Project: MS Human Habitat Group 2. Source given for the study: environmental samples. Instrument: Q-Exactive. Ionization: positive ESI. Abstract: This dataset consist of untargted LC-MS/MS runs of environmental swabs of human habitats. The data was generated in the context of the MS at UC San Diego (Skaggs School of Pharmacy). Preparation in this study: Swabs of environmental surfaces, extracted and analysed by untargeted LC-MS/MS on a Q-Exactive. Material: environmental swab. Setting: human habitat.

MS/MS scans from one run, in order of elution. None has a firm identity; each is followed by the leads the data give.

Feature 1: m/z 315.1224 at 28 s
[105.0338, 20] <C7H5O+>; [149.0597, 100] <C9H9O2+>; [150.0629, 13]
Assignment: Likely Diethylene glycol dibenzoate, O=C(OCCOCCOC(=O)c1ccccc1)c1ccccc1 or a close isomer (C18H18O5, [M+H]+). Confidence 0.89.
Chance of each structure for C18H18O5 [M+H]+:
- Diethylene glycol dibenzoate, O=C(OCCOCCOC(=O)c1ccccc1)c1ccccc1 (42%)
- something else (58%)

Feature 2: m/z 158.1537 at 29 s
[81.0704, 9] <C6H9+ loss of C3H11NO>; [83.0860, 17] <C6H11+ loss of C3H9NO>; [89.0602, 13]; [95.0870, 8]; [97.0653, 9]; [97.1017, 9] <C7H13+ loss of C2H7NO>; [99.0454, 5]; [102.0917, 39] <C5H12NO+ loss of C4H8>; [103.0756, 11]; [158.1539, 100] <C9H20NO+ (precursor)>
Assignment: C9H20NO+; most likely C9H19NO as [M+H]+. No structure assigned. Confidence 0.85.

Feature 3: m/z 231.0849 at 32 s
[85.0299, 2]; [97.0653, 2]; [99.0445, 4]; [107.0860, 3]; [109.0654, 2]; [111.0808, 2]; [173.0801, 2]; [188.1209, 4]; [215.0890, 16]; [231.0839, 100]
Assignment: Best ion formula, uncertain: C8H16NaO6+. This spectrum alone may not be enough to confirm it.

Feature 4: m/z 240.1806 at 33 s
[89.0602, 46] <C4H9O2+>; [90.0636, 3]; [107.0706, 5] <C4H11O3+ (piece *OCCOCCO)>; [133.0860, 28]; [134.0893, 3]; [151.0964, 5] <C6H15O4+ (piece *OCCOCCOCCO)>; [177.1120, 6] <C8H17O4+ loss of C2H9NO>; [195.1227, 100] <C8H19O5+ loss of C2H7N>; [196.1259, 11]
Assignment: Likely 3,6,9,12-Tetraoxatetradecan-1-ol, CCOCCOCCOCCOCCO (C10H22O5, [M+NH4]+). Confidence 0.73.
Chance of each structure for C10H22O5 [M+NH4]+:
- 3,6,9,12-Tetraoxatetradecan-1-ol, CCOCCOCCOCCOCCO (73%)
- something else (27%)

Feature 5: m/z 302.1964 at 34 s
[81.0705, 6] <C6H9+>; [84.0813, 6] <C5H10N+>; [102.0917, 100] <C5H12NO+>; [103.0948, 6]; [123.1170, 26] <C9H15+>; [145.0495, 6] <C6H9O4+>; [151.0389, 8] <C8H7O3+>; [162.0762, 8] <C6H12NO4+>; [202.1072, 28] <C9H16NO4+>; [302.1958, 98] <C15H28NO5+ (precursor)>
Assignment: [M+H]+ of C15H27NO5; a weak lead is CC1(C)CC(OC(=O)CCC(=O)O)CC(C)(C)N1CCO or something close to it. Confidence 0.50.
Chance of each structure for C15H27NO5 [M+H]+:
- CC1(C)CC(O)CC(C)(C)N1CCOC(=O)CCC(=O)O (30%)
- CC1(C)CC(OC(=O)CCC(=O)O)CC(C)(C)N1CCO (30%)
- something else (40%)

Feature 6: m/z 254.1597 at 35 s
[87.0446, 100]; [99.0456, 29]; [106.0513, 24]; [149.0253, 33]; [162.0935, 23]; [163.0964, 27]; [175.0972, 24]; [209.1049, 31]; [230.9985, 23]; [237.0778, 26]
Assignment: Ion formula C10H24NO6+; adduct and structure open. This scan alone may not settle the call.

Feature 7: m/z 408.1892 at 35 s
[120.0825, 10]; [137.0612, 2]; [166.0860, 8] <C9H12NO2+>; [167.0701, 100] <C9H11O3+>; [168.0760, 12]; [181.0882, 8]; [193.0886, 5]; [211.0963, 35] <C11H15O4+>; [212.1023, 4]; [229.1104, 7]
Assignment: [M+NH4]+ of C17H26O10; a weak lead is COc1cc(CC(O)CO)cc(OC)c1OC1OC(CO)C(O)C(O)C1O or something close to it. Confidence 0.52.
Chance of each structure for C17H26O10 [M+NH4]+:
- COc1cc(CC(O)CO)cc(OC)c1OC1OC(CO)C(O)C(O)C1O (52%)
- Todatriol glucoside, COc1cc(CC(O)COC2OC(CO)C(O)C(O)C2O)cc(O)c1OC (10%)
- COc1cc(CC(O)COC2OC(CO)C(O)C(O)C2O)cc(OC)c1O (6%)
- something else (32%)

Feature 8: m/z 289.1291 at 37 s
[86.0970, 13] <C5H12N+>; [123.0444, 15] <C7H7O2+>; [135.0444, 11] <C8H7O2+>; [139.0389, 21] <C7H7O3+>; [173.1284, 11]; [212.0709, 13] <C13H10NO2+ loss of CH7N3O>; [230.0810, 56] <C13H12NO3+ loss of CH5N3>; [231.0843, 11]; [257.1111, 16]; [289.1290, 100] <C14H17N4O3+ (precursor)>
Assignment: C14H17N4O3+; most likely C14H16N4O3 as [M+H]+. No structure assigned. Confidence 0.74.

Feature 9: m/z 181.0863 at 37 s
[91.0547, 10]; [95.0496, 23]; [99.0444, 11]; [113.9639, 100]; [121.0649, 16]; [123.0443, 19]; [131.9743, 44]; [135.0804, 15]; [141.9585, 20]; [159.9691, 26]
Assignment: Best ion formula, uncertain: C10H13O3+. Some main peaks are unassigned, so the spectrum may be mixed.

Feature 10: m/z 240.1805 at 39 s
[87.0446, 2]; [89.0602, 46] <C4H9O2+>; [107.0707, 5] <C4H11O3+ (piece *OCCOCCO)>; [133.0860, 28]; [134.0893, 2]; [151.0964, 5] <C6H15O4+ (piece *OCCOCCOCCO)>; [175.0966, 3]; [177.1121, 6] <C8H17O4+ loss of C2H9NO>; [195.1227, 100] <C8H19O5+ loss of C2H7N>; [196.1259, 12]
Assignment: Likely 3,6,9,12-Tetraoxatetradecan-1-ol, CCOCCOCCOCCOCCO (C10H22O5, [M+NH4]+). Class: Organooxygen compounds. Confidence 0.73.
Chance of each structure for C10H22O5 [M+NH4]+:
- 3,6,9,12-Tetraoxatetradecan-1-ol, CCOCCOCCOCCOCCO (73%)
- something else (27%)

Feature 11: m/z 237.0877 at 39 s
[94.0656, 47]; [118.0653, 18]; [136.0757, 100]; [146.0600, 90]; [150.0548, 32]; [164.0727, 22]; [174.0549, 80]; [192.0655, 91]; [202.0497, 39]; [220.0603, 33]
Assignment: Likely calcium adduct ion: CaC7H19NO5+. Confidence 0.56.

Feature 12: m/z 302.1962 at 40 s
[81.0704, 7] <C6H9+>; [84.0814, 4] <C5H10N+>; [102.0917, 100] <C5H12NO+>; [103.0948, 6]; [123.1170, 26] <C9H15+>; [145.0497, 4] <C6H9O4+>; [151.0389, 11] <C8H7O3+>; [162.0761, 6] <C6H12NO4+>; [202.1073, 21] <C9H16NO4+>; [302.1959, 93] <C15H28NO5+ (precursor)>
Assignment: Best ion formula, uncertain: C15H28NO5+. Confidence 0.66.
Chance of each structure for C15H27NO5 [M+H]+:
- CC1(C)CC(O)CC(C)(C)N1CCOC(=O)CCC(=O)O (41%)
- CC1(C)CC(OC(=O)CCC(=O)O)CC(C)(C)N1CCO (8%)
- something else (51%)

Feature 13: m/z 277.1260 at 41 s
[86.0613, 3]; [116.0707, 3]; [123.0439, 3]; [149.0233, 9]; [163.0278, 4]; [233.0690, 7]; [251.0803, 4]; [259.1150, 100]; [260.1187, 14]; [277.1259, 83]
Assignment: Mass differences fit H2O to 259.1150. Formula candidates: C16H21O2S+ 0.08.

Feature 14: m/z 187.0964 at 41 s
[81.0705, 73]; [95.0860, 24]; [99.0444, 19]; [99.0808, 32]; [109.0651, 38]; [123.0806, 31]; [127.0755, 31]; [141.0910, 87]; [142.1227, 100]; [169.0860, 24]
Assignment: Mass differences fit H2O to 169.0860, CH2O2 to 141.0910, C2H4O2 to 127.0755, CH2O2 + H2O to 123.0806. By mass alone: 127.0755 C7H11O2+, 123.0806 C8H11O+, 109.0651 C7H9O+, 99.0808 C6H11O+, 99.0444 C5H7O2+, 95.0860 C7H11+, 81.0705 C6H9+.

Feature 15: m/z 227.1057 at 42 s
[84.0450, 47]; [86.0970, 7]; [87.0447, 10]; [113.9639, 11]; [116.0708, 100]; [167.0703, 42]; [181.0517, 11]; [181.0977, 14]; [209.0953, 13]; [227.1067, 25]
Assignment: Best ion formula, uncertain: C15H15O2+. This spectrum alone may not be enough to confirm it. Some main peaks are unassigned, so the spectrum may be mixed.
